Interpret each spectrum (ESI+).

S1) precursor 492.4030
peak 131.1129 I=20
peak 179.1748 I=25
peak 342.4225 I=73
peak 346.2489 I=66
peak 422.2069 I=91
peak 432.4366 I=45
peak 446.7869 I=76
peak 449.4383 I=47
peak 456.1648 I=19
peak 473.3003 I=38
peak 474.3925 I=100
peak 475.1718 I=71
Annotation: Tentative composition C30H54NO4+. Elutes at 64.0 min.

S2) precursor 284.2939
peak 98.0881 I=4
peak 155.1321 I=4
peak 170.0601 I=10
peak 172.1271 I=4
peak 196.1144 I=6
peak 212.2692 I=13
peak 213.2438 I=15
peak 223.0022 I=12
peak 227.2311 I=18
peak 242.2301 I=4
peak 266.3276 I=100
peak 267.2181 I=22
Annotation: Tentative composition C18H38NO+. Elutes at 64.0 min.

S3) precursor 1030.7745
peak 91.0541 I=19 "C7H7+"
peak 93.0698 I=15 "C7H9+"
peak 95.0854 I=25 "C7H11+"
peak 97.1010 I=9 "C7H13+"
peak 105.0697 I=15 "C8H9+"
peak 107.0853 I=9 "C8H11+"
peak 109.1010 I=16 "C8H13+"
peak 111.1167 I=5 "C8H15+"
peak 117.0697 I=14 "C9H9+"
peak 119.0853 I=15 "C9H11+"
peak 121.1009 I=7 "C9H13+"
peak 123.1166 I=9 "C9H15+"
peak 129.0696 I=7 "C10H9+"
peak 131.0852 I=19 "C10H11+"
peak 133.1009 I=10 "C10H13+"
peak 143.0852 I=7 "C11H11+"
peak 145.1008 I=12 "C11H13+"
peak 147.1166 I=6 "C11H15+"
peak 157.1008 I=5 "C12H13+"
peak 159.1166 I=8 "C12H15+"
peak 161.1321 I=5 "C12H17+"
peak 171.1164 I=5 "C13H15+"
peak 173.1321 I=5 "C13H17+"
peak 201.1632 I=6 "C15H21+"
peak 239.2366 I=5 "C16H31O+"
peak 267.2675 I=6 "C18H35O+"
peak 282.2786 I=97 "C18H36NO+"
peak 283.2818 I=11
peak 310.3099 I=70 "C20H40NO+"
peak 311.3133 I=9
peak 313.2730 I=5 "C19H37O3+"
peak 341.3040 I=8 "C21H41O3+"
peak 623.5020 I=72
peak 624.5057 I=23
peak 651.5334 I=100
peak 652.5375 I=32
Annotation: Tentative composition C61H109NO9P+. This scan alone may not settle the call. Confidence 0.70. Elutes at 64.3 min.
Possible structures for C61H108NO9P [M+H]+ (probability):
CCC=CCC=CCC=CCCCCCCCCCC(=O)OCC(COP(=O)(O)OCCNC(=O)CCCCCCCCCCCCCCC)OC(=O)CCCCCCCCCC=CCC=CCC=CCC: 6%
CCC=CCC=CCC=CCC=CCC=CCC=CCCCCCCCCCCCCCCCCC(=O)OCC(COP(=O)(O)OCCNC(=O)CCCCCCCCCCCCCCC)OC(=O)CCC: 3%
CCC=CCC=CCC=CCCCCCCCCCC(=O)OC(COC(=O)CCCCCCC=CCC=CCC=CCCCCC)COP(=O)(O)OCCNC(=O)CCCCCCCCCCCCCCC: 3%
something else: 88%

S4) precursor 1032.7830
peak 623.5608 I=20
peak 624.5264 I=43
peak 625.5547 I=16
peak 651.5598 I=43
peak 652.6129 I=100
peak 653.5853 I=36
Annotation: Tentative composition C61H109NO9P+. What was isolated is the M+2 isotope of that ion. Confidence 0.62. Elutes at 64.3 min.

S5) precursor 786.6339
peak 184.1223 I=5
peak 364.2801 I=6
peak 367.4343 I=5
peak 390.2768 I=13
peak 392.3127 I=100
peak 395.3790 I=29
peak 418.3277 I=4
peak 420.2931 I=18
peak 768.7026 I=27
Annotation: Tentative composition C45H89NO7P+. This scan alone may not settle the call. Elutes at 64.5 min.

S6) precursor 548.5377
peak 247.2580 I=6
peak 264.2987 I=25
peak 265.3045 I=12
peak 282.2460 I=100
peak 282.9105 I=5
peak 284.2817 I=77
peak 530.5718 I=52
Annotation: Tentative composition C36H70NO2+. This scan alone may not settle the call. Much of the strong signal is not assigned to this ion. Elutes at 64.5 min.

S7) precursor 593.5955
peak 137.0765 I=5
peak 247.0881 I=4
peak 295.3620 I=8
peak 308.2376 I=4
peak 309.3137 I=100 "C21H41O+"
peak 310.3441 I=25
peak 327.3681 I=30
peak 421.4337 I=5
peak 452.9469 I=6
peak 467.3817 I=12
peak 499.6752 I=4
peak 504.4390 I=6
peak 521.5448 I=6
peak 575.6889 I=19
Annotation: Likely formula C38H76N2O2 ([M+H]+, ion C38H77N2O2+). Class: Fatty Acyls. This scan alone may not settle the call. Confidence 0.92. Elutes at 64.5 min.
Possible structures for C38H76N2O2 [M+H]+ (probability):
N-[1-(octadecanoylamino)ethyl]octadecanamide, CCCCCCCCCCCCCCCCCC(=O)NC(C)NC(=O)CCCCCCCCCCCCCCCCC: 34%
something else: 66%

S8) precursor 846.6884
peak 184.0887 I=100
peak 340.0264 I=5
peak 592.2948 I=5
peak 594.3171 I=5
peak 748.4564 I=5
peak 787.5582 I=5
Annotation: Likely formula C48H96NO8P ([M+H]+, ion C48H97NO8P+). This scan alone may not settle the call. Confidence 0.84. Elutes at 64.6 min.

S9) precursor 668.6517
peak 95.0854 I=9 "C7H11+"
peak 97.1010 I=5 "C7H13+"
peak 109.1010 I=6 "C8H13+"
peak 156.1378 I=4 "C9H18NO+"
peak 252.2680 I=9 "C17H34N+"
peak 264.2680 I=67 "C18H34N+"
peak 265.2520 I=25 "C18H33O+"
peak 269.2469 I=5 "C17H33O2+"
peak 270.2781 I=4 "C17H36NO+"
peak 282.2786 I=100 "C18H36NO+"
peak 297.2781 I=6 "C19H37O2+"
peak 300.2892 I=97 "C18H38NO2+"
peak 318.2996 I=35 "C18H40NO3+"
peak 368.3879 I=30 "C24H50NO+"
peak 632.6321 I=26 "C42H82NO2+"
peak 650.6433 I=91 "C42H84NO3+"
Annotation: Probably Cer 42:0;O3, C42H85NO4, as [M+H]+. Confidence 0.71. Elutes at 64.7 min.

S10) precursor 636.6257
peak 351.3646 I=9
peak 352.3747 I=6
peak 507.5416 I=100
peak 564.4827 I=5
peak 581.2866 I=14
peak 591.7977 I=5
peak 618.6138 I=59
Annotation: Tentative composition C41H82NO3+. Elutes at 64.7 min.

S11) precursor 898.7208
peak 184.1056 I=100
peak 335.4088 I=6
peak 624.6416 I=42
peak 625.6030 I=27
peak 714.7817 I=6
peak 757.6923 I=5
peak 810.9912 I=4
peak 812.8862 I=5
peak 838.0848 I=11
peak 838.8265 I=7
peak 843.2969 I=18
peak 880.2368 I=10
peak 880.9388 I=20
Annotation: Tentative composition C52H101NO8P+. This scan alone may not settle the call. Elutes at 64.7 min.

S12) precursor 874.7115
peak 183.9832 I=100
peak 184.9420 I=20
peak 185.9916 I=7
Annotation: Tentative composition C50H99NO8P+. What was isolated is the M+2 isotope of that ion. Elutes at 64.7 min.

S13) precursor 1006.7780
peak 91.0541 I=19 "C7H7+"
peak 93.0697 I=10 "C7H9+"
peak 95.0854 I=25 "C7H11+"
peak 97.1010 I=7 "C7H13+"
peak 105.0697 I=14 "C8H9+"
peak 107.0853 I=6 "C8H11+"
peak 109.1010 I=14 "C8H13+"
peak 117.0696 I=6 "C9H9+"
peak 119.0853 I=18 "C9H11+"
peak 121.1009 I=6 "C9H13+"
peak 123.1165 I=7 "C9H15+"
peak 131.0852 I=7 "C10H11+"
peak 133.1009 I=12 "C10H13+"
peak 145.1009 I=4 "C11H13+"
peak 147.1164 I=5 "C11H15+"
peak 203.1788 I=10 "C15H23+"
peak 282.2785 I=100 "C18H36NO+"
peak 283.2816 I=5
peak 310.3098 I=14 "C20H40NO+"
peak 313.2728 I=6 "C19H37O3+"
peak 341.3040 I=37 "C21H41O3+"
peak 627.5336 I=7 "C41H71O4+"
Annotation: Tentative composition C59H109NO9P+. Confidence 0.68. Elutes at 64.7 min.
Possible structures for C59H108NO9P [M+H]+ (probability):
CCCCCC=CCC=CCC=CCC=CCCCC(=O)OC(COC(=O)CCCCCCCCCCCCCCCCC)COP(=O)(O)OCCNC(=O)CCCCCCCCCCCCCCC: 25%
CCCCCC=CCC=CCC=CCC=CCCCC(=O)OCC(COP(=O)(O)OCCNC(=O)CCCCCCCCCCCCCCC)OC(=O)CCCCCCCCCCCCCCCCC: 20%
something else: 55%

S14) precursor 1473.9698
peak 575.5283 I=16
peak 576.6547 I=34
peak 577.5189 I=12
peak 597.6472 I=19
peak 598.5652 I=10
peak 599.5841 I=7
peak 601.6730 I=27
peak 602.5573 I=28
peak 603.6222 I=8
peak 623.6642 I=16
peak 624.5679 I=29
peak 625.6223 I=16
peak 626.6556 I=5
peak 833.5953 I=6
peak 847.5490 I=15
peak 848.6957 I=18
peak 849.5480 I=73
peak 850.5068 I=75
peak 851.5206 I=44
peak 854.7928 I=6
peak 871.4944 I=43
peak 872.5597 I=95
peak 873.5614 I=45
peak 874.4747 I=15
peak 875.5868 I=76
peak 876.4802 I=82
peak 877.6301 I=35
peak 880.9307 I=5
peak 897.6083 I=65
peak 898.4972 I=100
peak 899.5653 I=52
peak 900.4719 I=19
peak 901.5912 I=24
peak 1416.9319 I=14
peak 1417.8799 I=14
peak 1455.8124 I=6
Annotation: Tentative composition C81H144NaO17P2+. This scan alone may not settle the call. Much of the strong signal is not assigned to this ion. Elutes at 64.8 min.

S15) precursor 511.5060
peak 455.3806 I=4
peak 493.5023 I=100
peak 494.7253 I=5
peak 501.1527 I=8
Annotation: Tentative composition C33H67O3+. This scan alone may not settle the call. Elutes at 64.8 min.

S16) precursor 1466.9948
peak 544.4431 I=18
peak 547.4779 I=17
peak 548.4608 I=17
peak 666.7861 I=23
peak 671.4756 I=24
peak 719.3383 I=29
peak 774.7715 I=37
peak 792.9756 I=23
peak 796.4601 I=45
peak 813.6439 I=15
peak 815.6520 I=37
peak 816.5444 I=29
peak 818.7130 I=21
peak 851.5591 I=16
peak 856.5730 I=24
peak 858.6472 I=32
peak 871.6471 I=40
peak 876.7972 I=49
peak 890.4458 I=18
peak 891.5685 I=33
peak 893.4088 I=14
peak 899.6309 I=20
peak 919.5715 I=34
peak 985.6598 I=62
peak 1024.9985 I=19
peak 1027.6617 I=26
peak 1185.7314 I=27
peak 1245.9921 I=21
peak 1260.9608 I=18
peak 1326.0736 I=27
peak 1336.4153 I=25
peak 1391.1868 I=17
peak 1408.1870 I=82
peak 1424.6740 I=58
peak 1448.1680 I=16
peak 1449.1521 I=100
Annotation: Tentative composition C81H144NO17P2+. What was isolated is the M+2 isotope of that ion. Elutes at 64.8 min.

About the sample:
Source: Mus musculus
Acquired on: LTQ Orbitrap Velos
Study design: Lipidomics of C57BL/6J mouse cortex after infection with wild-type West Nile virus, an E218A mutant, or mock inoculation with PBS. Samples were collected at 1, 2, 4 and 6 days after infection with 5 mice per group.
Time: 2 days
Treatment: wild-type West Nile virus
Material: brain cortex
Method: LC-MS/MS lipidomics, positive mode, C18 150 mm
Extract: MPLEx chloroform/methanol, lipid phase
Strain: C57BL/6J
Project: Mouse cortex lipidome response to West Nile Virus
